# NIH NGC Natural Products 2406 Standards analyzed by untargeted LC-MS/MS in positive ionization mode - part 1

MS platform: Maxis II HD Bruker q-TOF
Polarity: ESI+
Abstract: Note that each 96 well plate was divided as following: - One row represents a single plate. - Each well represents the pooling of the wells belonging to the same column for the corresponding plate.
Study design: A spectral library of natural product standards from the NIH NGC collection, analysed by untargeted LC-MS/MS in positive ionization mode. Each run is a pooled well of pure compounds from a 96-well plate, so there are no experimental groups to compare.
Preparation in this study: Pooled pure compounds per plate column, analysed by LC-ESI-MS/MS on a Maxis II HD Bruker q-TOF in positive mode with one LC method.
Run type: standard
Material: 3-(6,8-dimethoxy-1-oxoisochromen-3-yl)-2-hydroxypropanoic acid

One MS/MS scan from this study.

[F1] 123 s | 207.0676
79.0531/5 "C6H7+"
103.0538/2 "C8H7+"
105.0431/5
107.0435/5
108.0628/3
123.0845/3
133.0641/5 "C9H9O+ (loss of C2H2O3)"
135.0381/3
135.0580/5
136.0484/2
137.0603/6 "C8H9O2+ (loss of C3H2O2)"
146.0340/2
147.0446/2 "C9H7O2+ (loss of C2H4O2)"
148.0544/5
150.0673/2
151.0377/18 "C8H7O3+ (loss of C3H4O)"
151.0798/4
155.1634/6
161.0594/30 "C10H9O2+ (loss of CH2O2)"
162.0701/5
163.0407/2 "C9H7O3+ (loss of C2H4O)"
189.0567/14 "C11H9O3+ (loss of H2O)"
191.0689/3
207.0654/100 "precursor"
Annotation: Ion C11H11O4+, likely [M+H]+ of C11H10O4; structure open. A better scan would help confirm this.
